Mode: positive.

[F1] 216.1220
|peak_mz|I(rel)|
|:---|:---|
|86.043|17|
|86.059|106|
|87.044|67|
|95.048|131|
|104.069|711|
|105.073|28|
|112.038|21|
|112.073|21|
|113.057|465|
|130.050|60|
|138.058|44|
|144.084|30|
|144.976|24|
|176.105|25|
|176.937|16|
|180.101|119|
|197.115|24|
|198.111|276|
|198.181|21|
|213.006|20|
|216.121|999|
The ion is C10H18NO4+. This scan alone may not settle the call. Retention time: 2.0 min.

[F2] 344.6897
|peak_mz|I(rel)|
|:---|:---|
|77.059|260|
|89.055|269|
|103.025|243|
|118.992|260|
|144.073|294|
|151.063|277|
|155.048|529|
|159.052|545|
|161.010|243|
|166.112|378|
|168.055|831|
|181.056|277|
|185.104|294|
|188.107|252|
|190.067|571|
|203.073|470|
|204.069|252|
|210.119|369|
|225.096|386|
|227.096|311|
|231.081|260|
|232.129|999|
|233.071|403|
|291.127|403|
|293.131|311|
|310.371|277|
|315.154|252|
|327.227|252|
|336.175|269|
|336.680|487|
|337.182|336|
Fragments with one fitting formula: 77.059 C3H9O2+. Retention time: 3.0 min.

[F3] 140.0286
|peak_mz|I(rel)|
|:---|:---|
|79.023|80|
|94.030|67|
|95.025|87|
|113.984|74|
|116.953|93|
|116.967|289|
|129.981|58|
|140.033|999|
Reads as inorganic or metal-containing ion. Confidence 0.65. Retention time: 0.5 min.

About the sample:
Organism: Homo sapiens
MS platform: maXis impact HD
Preparation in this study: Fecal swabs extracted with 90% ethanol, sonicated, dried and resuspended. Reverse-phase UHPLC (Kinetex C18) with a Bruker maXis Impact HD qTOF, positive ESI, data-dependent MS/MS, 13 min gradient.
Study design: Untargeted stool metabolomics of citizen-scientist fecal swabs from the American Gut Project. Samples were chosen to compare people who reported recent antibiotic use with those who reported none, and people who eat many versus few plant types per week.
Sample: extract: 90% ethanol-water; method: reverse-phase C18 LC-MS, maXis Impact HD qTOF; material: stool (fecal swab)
Dataset: American Gut Phase 1 - Metabolomics
Repository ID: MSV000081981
